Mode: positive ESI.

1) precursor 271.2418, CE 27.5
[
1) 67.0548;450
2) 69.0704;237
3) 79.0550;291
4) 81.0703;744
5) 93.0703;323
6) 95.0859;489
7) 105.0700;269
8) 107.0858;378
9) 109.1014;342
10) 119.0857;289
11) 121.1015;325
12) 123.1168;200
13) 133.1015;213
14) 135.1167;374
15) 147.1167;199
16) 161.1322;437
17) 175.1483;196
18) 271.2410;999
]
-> Formula candidates: C20H31+ (82% of fragment height). Assuming C20H31+: peaks explained: 175.1483 C13H19+, 161.1322 C12H17+, 147.1167 C11H15+, 135.1167 C10H15+, 133.1015 C10H13+, 123.1168 C9H15+, 121.1015 C9H13+, 119.0857 C9H11+, 109.1014 C8H13+, 107.0858 C8H11+, 105.0700 C8H9+, 95.0859 C7H11+, 93.0703 C7H9+, 81.0703 C6H9+, 79.0550 C6H7+, 69.0704 C5H9+, 67.0548 C5H7+. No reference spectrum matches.

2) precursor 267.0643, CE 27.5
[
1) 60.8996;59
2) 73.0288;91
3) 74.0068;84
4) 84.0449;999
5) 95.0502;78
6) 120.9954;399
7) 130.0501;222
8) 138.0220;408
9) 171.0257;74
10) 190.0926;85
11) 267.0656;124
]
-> Ion formula probably C8H15N2O6S+. Class: Carboxylic acids and derivatives. Estimated probability 0.51.
Fragment ions: 267.0656 = C8H15N2O6S+ precursor; 138.0220 = C3H8NO3S+; 130.0501 = C5H8NO3+; 120.9954 = C3H5O3S+; 95.0502 = C6H7O+; 84.0449 = C4H6NO+; 74.0068 = C2H4NS+; 73.0288 = C3H5O2+

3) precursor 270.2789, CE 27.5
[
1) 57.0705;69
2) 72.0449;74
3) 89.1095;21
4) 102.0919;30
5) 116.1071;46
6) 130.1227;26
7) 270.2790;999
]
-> [M+H]+ of C17H35NO; a weak lead is N,N-dimethylpentadecanamide, CCCCCCCCCCCCCCC(=O)N(C)C or something close to it. Class: Fatty Acyls. Estimated probability 0.56.
Candidates for C17H35NO [M+H]+, with the chance of each: 56% N,N-dimethylpentadecanamide, CCCCCCCCCCCCCCC(=O)N(C)C; 44% not listed
Fragment ions: 270.2790 = C17H36NO+ precursor; 130.1227 = C7H16NO+; 116.1071 = C6H14NO+; 102.0919 = C5H12NO+; 72.0449 = C3H6NO+; 57.0705 = C4H9+

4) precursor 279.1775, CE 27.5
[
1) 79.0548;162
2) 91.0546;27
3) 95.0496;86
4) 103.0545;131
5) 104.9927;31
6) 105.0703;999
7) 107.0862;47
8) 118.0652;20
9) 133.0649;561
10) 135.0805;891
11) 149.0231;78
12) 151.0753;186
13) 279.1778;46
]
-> Small ions: 135.0805 C9H11O+, 105.0703 C8H9+, 103.0545 C8H7+, 95.0496 C6H7O+, 79.0548 C6H7+. Formula candidates: C17H27OS+ (79% of fragment height). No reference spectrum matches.

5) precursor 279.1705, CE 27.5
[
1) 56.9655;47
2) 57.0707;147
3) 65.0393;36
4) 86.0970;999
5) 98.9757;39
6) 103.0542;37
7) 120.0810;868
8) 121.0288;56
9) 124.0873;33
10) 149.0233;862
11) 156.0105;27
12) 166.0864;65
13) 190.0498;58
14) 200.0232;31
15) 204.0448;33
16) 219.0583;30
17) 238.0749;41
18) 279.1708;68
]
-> [M+H]+ of C15H22N2O3; a weak lead is H-Ile-Phe, CCC(C)C(N)C(=O)NC(Cc1ccccc1)C(=O)O or something close to it. Class: Carboxylic acids and derivatives. Estimated probability 0.62.
Candidates for C15H22N2O3 [M+H]+, with the chance of each: 12% H-Leu-Phe-OH, CC(C)CC(N)C(=O)NC(Cc1ccccc1)C(=O)O; 6% H-Phe-Leu-OH, CC(C)CC(NC(=O)C(N)Cc1ccccc1)C(=O)O; 5% H-Ile-Phe, CCC(C)C(N)C(=O)NC(Cc1ccccc1)C(=O)O; 3% Phenylalanylisoleucine, CCC(C)C(NC(=O)C(N)Cc1ccccc1)C(=O)O; 74% not listed
Fragment ions: 279.1708 = C15H23N2O3+ precursor; 166.0864 = C9H12NO2+; 149.0233 = C8H5O3+; 121.0288 = C7H5O2+; 120.0810 = C8H10N+; 86.0970 = C5H12N+; 57.0707 = C4H9+

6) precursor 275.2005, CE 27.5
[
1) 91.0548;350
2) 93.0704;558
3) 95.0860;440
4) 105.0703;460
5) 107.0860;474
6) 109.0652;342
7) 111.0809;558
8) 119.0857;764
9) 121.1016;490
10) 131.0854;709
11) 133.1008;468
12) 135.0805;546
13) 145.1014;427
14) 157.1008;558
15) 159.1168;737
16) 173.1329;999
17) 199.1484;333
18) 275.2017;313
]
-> Small ions: 173.1329 C13H17+, 159.1168 C12H15+, 145.1014 C11H13+, 135.0805 C9H11O+, 131.0854 C10H11+, 121.1016 C9H13+, 119.0857 C9H11+, 111.0809 C7H11O+, 109.0652 C7H9O+, 107.0860 C8H11+, 105.0703 C8H9+, 95.0860 C7H11+, 93.0704 C7H9+, 91.0548 C7H7+. No formula scored well. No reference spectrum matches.

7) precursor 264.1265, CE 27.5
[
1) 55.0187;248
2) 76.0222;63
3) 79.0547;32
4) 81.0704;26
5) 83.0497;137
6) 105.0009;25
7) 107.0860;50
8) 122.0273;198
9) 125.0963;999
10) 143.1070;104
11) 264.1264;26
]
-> C11H22NO4S+; most likely C11H21NO4S as [M+H]+. No structure assigned. Estimated probability 0.81.
Fragment ions: 264.1264 = C11H22NO4S+ precursor; 143.1070 = C8H15O2+; 125.0963 = C8H13O+; 122.0273 = C3H8NO2S+; 107.0860 = C8H11+; 83.0497 = C5H7O+; 76.0222 = C2H6NS+; 55.0187 = C3H3O+

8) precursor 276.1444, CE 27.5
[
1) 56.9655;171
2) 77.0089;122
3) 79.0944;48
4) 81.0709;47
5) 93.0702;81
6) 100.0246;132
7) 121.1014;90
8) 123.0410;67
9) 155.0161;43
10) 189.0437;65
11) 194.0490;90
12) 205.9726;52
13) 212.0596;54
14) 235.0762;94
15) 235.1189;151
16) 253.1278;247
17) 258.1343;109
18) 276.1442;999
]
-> Precursor loses H2O to 258.1343. Small ions: 93.0702 C7H9+. No formula scored well. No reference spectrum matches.

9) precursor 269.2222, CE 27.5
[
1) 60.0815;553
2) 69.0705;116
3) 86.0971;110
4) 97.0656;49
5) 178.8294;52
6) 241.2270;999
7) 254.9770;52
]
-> Ion formula probably C15H29N2O2+. Estimated probability 0.53.
Fragment ions: 241.2270 = C14H29N2O+ (loss of CO); 97.0656 = C6H9O+; 86.0971 = C5H12N+; 69.0705 = C5H9+; 60.0815 = C3H10N+

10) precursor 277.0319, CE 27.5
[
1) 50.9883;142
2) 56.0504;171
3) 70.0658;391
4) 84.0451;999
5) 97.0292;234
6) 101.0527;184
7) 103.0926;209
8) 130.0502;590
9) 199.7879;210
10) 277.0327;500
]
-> Small ions: 130.0502 C5H8NO3+. No formula scored well. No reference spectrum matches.

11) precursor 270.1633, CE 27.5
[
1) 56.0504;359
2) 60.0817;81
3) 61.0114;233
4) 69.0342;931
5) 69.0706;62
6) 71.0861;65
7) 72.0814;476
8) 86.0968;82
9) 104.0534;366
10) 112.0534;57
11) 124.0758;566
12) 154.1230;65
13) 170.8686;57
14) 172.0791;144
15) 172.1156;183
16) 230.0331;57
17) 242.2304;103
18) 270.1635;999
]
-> Small ions: 154.1230 C9H16NO+, 124.0758 C7H10NO+, 86.0968 C5H12N+, 72.0814 C4H10N+, 71.0861 C5H11+, 69.0706 C5H9+. No formula scored well. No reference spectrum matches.

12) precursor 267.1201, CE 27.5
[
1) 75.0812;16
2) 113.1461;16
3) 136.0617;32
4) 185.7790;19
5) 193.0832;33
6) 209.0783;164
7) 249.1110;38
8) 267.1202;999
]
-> C12H20NaO5+; most likely C12H20O5 as [M+Na]+. No structure assigned. Estimated probability 0.89.
Fragment ions: 267.1202 = C12H20NaO5+ precursor; 249.1110 = C12H18NaO4+ (loss of H2O); 209.0783 = C9H14NaO4+ (loss of C3H6O); 193.0832 = C9H14NaO3+ (loss of C3H6O2); 75.0812 = C4H11O+

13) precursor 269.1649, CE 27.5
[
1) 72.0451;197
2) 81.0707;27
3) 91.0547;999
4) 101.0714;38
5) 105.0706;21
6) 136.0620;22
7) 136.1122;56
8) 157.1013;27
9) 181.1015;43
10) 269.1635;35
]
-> C17H21N2O+; most likely C17H20N2O as [M+H]+. No structure assigned. Class: Benzene and substituted derivatives. Estimated probability 0.90.
Candidates for C17H20N2O [M+H]+, with the chance of each: 48% 1,1-dibenzyl-3,3-dimethylurea, CN(C)C(=O)N(Cc1ccccc1)Cc1ccccc1; 52% not listed
Fragment ions: 269.1635 = C17H21N2O+ precursor; 181.1015 = C14H13+ (loss of C3H8N2O); 136.1122 = C9H14N+; 91.0547 = C7H7+; 72.0451 = C3H6NO+

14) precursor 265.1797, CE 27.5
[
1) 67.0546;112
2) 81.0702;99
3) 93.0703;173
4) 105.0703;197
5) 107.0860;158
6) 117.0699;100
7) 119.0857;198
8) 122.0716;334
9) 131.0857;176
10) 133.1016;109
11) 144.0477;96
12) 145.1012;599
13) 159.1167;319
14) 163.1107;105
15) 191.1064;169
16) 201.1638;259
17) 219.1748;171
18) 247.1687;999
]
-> C16H25O3+; most likely C16H24O3 as [M+H]+. No structure assigned. Estimated probability 0.86.
Fragment ions: 219.1748 = C15H23O+ (loss of CH2O2); 201.1638 = C15H21+ (loss of CH2O2 + H2O); 191.1064 = C12H15O2+ (loss of C4H10O); 159.1167 = C12H15+; 145.1012 = C11H13+; 133.1016 = C10H13+; 131.0857 = C10H11+; 119.0857 = C9H11+; 117.0699 = C9H9+; 107.0860 = C8H11+; 105.0703 = C8H9+; 93.0703 = C7H9+; 81.0702 = C6H9+; 67.0546 = C5H7+

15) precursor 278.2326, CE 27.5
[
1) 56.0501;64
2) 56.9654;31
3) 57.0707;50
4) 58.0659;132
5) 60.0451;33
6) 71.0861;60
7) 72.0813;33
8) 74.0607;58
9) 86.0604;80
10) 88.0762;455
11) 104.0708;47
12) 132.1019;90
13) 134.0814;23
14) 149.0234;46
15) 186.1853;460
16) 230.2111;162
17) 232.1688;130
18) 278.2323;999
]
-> C14H32NO4+; most likely C14H31NO4 as [M+H]+. No structure assigned. Estimated probability 0.89.
Candidates for C14H31NO4 [M+H]+, with the chance of each: 18% CCCCCCCC[N+]([O-])(CCO)CCOCCO (in silico); 4% 3-[2,3-dihydroxypropyl(octyl)amino]propane-1,2-diol, CCCCCCCCN(CC(O)CO)CC(O)CO; 78% not listed
Fragment ions: 278.2323 = C14H32NO4+ precursor; 230.2111 = C13H28NO2+ (loss of CH4O2); 186.1853 = C11H24NO+ (loss of C3H8O3); 134.0814 = C5H12NO3+; 132.1019 = C6H14NO2+; 104.0708 = C4H10NO2+; 88.0762 = C4H10NO+; 86.0604 = C4H8NO+; 74.0607 = C3H8NO+; 72.0813 = C4H10N+; 71.0861 = C5H11+; 60.0451 = C2H6NO+; 58.0659 = C3H8N+; 57.0707 = C4H9+; 56.0501 = C3H6N+

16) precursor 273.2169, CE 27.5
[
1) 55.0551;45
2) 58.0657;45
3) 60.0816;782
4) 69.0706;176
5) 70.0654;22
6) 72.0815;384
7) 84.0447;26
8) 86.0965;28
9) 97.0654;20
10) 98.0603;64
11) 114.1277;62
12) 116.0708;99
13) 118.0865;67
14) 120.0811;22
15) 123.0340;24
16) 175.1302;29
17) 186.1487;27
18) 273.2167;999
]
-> Ion formula probably C14H29N2O3+. Estimated probability 0.74.
Candidates for C14H28N2O3 [M+H]+, with the chance of each: 14% CC(O)CC(C)C(=O)NC(C(=O)NC(C)C)C(C)C; 86% not listed
Fragment ions: 273.2167 = C14H29N2O3+ precursor; 118.0865 = C5H12NO2+; 116.0708 = C5H10NO2+; 114.1277 = C7H16N+; 98.0603 = C5H8NO+; 72.0815 = C4H10N+; 69.0706 = C5H9+; 60.0816 = C3H10N+; 58.0657 = C3H8N+; 55.0551 = C4H7+

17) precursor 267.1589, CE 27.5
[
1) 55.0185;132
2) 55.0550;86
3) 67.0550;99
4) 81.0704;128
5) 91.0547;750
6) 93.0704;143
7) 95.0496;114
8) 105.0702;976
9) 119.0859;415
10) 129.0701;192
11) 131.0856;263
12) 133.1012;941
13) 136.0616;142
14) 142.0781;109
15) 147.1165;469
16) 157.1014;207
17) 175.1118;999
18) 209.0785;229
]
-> C15H23O4+; most likely C15H22O4 as [M+H]+. No structure assigned. Estimated probability 0.84.
Fragment ions: 175.1118 = C12H15O+ (loss of C3H8O3); 157.1014 = C12H13+; 147.1165 = C11H15+; 142.0781 = C11H10+•; 133.1012 = C10H13+; 131.0856 = C10H11+; 129.0701 = C10H9+; 119.0859 = C9H11+; 105.0702 = C8H9+; 95.0496 = C6H7O+; 93.0704 = C7H9+; 91.0547 = C7H7+; 81.0704 = C6H9+; 67.0550 = C5H7+; 55.0550 = C4H7+; 55.0185 = C3H3O+

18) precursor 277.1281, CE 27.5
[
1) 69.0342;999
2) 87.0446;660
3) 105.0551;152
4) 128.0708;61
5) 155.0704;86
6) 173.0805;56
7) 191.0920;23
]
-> Likely 3R-[3R-(3R-Hydroxybutyryloxy)-butyryloxy)buteric acid, CC(O)CC(=O)OC(C)CC(=O)OC(C)CC(=O)O (C12H20O7, [M+H]+). Class: Carboxylic acids and derivatives. Estimated probability 0.76.
Candidates for C12H20O7 [M+H]+, with the chance of each: 76% 3R-[3R-(3R-Hydroxybutyryloxy)-butyryloxy)buteric acid, CC(O)CC(=O)OC(C)CC(=O)OC(C)CC(=O)O; 24% not listed
Fragment ions: 173.0805 = C8H13O4+; 155.0704 = C8H11O3+; 105.0551 = C4H9O3+; 87.0446 = C4H7O2+; 69.0342 = C4H5O+

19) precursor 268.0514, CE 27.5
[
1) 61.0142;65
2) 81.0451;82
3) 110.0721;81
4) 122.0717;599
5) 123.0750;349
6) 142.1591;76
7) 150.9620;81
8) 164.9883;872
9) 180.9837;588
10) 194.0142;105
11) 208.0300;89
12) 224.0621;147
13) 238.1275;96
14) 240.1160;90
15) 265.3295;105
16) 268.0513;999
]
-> Precursor loses CO2 to 224.0621, C2H4O2 to 208.0300. Small ions: 122.0717 C6H8N3+, 81.0451 C4H5N2+. No formula scored well. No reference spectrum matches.

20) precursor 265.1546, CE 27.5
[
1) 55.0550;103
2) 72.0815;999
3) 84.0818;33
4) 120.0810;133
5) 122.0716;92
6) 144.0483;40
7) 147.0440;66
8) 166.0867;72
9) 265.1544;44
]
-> Likely Valylphenylalanine, CC(C)C(N)C(=O)NC(Cc1ccccc1)C(=O)O or a close isomer (C14H20N2O3, [M+H]+). Class: Carboxylic acids and derivatives. Estimated probability 0.76.
Candidates for C14H20N2O3 [M+H]+, with the chance of each: 76% Valylphenylalanine, CC(C)C(N)C(=O)NC(Cc1ccccc1)C(=O)O; 24% not listed
Fragment ions: 265.1544 = C14H21N2O3+ precursor; 166.0867 = C9H12NO2+ (loss of C5H9NO); 147.0440 = C9H7O2+; 120.0810 = C8H10N+; 72.0815 = C4H10N+; 55.0550 = C4H7+

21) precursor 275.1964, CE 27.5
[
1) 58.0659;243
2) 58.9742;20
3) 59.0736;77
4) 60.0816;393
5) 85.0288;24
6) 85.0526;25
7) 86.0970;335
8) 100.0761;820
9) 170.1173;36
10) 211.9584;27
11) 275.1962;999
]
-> Ion formula probably C13H27N2O4+. Estimated probability 0.77.
Fragment ions: 275.1962 = C13H27N2O4+ precursor; 170.1173 = C9H16NO2+; 100.0761 = C5H10NO+; 86.0970 = C5H12N+; 60.0816 = C3H10N+; 58.0659 = C3H8N+

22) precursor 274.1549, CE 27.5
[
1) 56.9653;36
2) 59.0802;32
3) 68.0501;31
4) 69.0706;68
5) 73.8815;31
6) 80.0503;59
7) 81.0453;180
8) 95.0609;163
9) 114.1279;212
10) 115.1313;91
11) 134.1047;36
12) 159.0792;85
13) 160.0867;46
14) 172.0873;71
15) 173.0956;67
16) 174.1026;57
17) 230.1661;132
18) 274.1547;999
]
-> Precursor loses CO2 to 230.1661. Formula candidates: C15H20N3O2+ (60% of fragment height). If right, neutral C15H19N3O2, [M+H]+. Assuming C15H20N3O2+: main product ions: 230.1661 C14H20N3+, 174.1026 C10H12N3+, 173.0956 C12H13O+, 172.0873 C10H10N3+, 160.0867 C9H10N3+, 114.1279 C7H16N+, 95.0609 C5H7N2+, 81.0453 C4H5N2+, 80.0503 C5H6N+, 69.0706 C5H9+, 68.0501 C4H6N+. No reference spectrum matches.

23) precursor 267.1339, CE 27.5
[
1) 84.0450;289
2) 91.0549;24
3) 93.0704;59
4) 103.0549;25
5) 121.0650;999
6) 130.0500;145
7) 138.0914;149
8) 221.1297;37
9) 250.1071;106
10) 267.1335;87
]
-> Likely gamma-glutamyltyramine, NC(CCC(=O)NCCc1ccc(O)cc1)C(=O)O (C13H18N2O4, [M+H]+). Class: Carboxylic acids and derivatives. Estimated probability 0.71.
Candidates for C13H18N2O4 [M+H]+, with the chance of each: 71% gamma-glutamyltyramine, NC(CCC(=O)NCCc1ccc(O)cc1)C(=O)O; 3% NC(=O)CCC(NCCc1ccc(O)cc1)C(=O)O; 26% not listed
Fragment ions: 267.1335 = C13H19N2O4+ precursor; 250.1071 = C13H16NO4+ (loss of NH3); 138.0914 = C8H12NO+; 130.0500 = C5H8NO3+; 121.0650 = C8H9O+; 93.0704 = C7H9+; 84.0450 = C4H6NO+

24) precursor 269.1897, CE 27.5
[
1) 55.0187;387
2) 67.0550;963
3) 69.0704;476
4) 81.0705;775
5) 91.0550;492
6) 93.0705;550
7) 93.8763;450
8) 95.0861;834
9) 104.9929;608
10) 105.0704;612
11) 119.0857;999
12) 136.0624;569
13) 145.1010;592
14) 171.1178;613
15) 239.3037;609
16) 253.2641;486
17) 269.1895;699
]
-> Ion formula probably C19H25O+. Estimated probability 0.76.
Fragment ions: 269.1895 = C19H25O+ precursor; 171.1178 = C13H15+ (loss of C6H10O); 145.1010 = C11H13+; 119.0857 = C9H11+; 105.0704 = C8H9+; 95.0861 = C7H11+; 93.0705 = C7H9+; 91.0550 = C7H7+; 81.0705 = C6H9+; 69.0704 = C5H9+; 67.0550 = C5H7+; 55.0187 = C3H3O+

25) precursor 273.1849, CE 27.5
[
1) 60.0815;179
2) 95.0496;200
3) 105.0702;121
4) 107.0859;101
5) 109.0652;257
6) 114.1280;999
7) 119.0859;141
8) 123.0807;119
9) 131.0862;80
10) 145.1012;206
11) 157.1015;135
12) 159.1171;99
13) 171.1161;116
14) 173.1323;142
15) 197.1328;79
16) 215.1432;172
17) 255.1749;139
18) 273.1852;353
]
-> Ion formula C18H25O2+; adduct and structure open. Estimated probability 1.00.
Fragment ions: 273.1852 = C18H25O2+ precursor; 255.1749 = C18H23O+ (loss of H2O); 215.1432 = C15H19O+ (loss of C3H6O); 197.1328 = C15H17+ (loss of C3H8O2); 173.1323 = C13H17+; 159.1171 = C12H15+; 157.1015 = C12H13+; 145.1012 = C11H13+; 131.0862 = C10H11+; 123.0807 = C8H11O+; 119.0859 = C9H11+; 109.0652 = C7H9O+; 107.0859 = C8H11+; 105.0702 = C8H9+; 95.0496 = C6H7O+

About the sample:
Organism listed for the study: Physcomitrium patens
Mass spectrometer: Q Exactive
Title: Reference metabolome of Physcomitrium patens, several tissues, redundant spectra removed
